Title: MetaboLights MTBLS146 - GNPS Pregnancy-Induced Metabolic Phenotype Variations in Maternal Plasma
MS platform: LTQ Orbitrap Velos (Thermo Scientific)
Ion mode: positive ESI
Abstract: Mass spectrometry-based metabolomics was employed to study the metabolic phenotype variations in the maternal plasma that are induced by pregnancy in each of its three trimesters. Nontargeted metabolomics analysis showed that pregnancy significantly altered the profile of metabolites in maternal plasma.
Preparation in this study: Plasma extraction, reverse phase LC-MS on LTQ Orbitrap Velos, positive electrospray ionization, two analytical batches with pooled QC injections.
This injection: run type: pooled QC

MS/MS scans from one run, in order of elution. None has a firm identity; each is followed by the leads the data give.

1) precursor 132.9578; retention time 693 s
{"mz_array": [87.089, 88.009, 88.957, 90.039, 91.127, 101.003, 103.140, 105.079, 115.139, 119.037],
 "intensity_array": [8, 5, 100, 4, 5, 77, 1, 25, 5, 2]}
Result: Reads as inorganic or metal-containing ion. A better scan would help confirm this.

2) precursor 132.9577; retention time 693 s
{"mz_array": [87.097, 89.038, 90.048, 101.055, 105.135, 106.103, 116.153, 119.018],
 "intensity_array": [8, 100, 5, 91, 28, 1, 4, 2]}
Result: Reads as inorganic or metal-containing ion. A better scan would help confirm this.

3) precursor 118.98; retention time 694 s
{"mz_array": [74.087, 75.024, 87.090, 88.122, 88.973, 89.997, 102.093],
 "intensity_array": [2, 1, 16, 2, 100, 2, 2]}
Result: Reads as inorganic or metal-containing ion.

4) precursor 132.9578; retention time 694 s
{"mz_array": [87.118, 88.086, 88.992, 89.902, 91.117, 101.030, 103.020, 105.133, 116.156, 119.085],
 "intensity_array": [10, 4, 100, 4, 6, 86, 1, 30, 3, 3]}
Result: Reads as inorganic or metal-containing ion. A better scan would help confirm this.

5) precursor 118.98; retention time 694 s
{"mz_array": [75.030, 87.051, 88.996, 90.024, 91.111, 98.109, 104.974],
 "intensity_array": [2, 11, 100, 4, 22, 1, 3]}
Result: Reads as inorganic or metal-containing ion. A better scan would help confirm this.

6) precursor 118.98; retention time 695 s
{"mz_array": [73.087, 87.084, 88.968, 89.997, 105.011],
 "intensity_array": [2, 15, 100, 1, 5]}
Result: Reads as inorganic or metal-containing ion. A better scan would help confirm this.

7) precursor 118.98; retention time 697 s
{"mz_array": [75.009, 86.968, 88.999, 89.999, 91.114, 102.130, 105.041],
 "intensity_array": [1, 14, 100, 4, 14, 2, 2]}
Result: Reads as inorganic or metal-containing ion. A better scan would help confirm this.

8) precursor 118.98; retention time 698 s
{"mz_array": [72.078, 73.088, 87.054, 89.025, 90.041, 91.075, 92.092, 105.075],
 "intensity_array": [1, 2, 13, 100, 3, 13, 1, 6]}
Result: Reads as inorganic or metal-containing ion. A better scan would help confirm this.

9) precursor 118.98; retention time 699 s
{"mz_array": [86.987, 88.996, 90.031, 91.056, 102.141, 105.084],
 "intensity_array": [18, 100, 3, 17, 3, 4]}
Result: Reads as inorganic or metal-containing ion. A better scan would help confirm this.

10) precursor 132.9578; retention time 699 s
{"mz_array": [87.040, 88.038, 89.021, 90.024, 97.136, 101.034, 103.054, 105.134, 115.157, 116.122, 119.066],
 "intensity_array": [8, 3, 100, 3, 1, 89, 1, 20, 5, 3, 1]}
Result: Reads as inorganic or metal-containing ion. A better scan would help confirm this.

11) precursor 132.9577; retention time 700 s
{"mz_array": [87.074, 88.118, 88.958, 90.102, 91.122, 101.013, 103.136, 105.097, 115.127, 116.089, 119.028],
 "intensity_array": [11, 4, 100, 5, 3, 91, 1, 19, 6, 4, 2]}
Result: Reads as inorganic or metal-containing ion. A better scan would help confirm this.

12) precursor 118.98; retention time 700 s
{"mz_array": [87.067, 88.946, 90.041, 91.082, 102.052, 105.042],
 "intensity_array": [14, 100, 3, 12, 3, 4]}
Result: Reads as inorganic or metal-containing ion. A better scan would help confirm this.

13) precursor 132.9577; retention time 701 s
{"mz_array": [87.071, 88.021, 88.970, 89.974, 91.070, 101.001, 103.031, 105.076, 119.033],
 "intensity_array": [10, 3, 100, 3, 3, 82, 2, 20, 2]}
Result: Reads as inorganic or metal-containing ion. A better scan would help confirm this.

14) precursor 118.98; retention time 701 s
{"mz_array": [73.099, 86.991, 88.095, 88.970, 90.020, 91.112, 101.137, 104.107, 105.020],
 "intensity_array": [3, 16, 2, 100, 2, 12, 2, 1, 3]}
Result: Reads as inorganic or metal-containing ion. A better scan would help confirm this.

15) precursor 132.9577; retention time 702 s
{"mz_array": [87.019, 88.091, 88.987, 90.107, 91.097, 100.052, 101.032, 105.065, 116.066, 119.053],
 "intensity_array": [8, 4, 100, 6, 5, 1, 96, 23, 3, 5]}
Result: Reads as inorganic or metal-containing ion. A better scan would help confirm this.
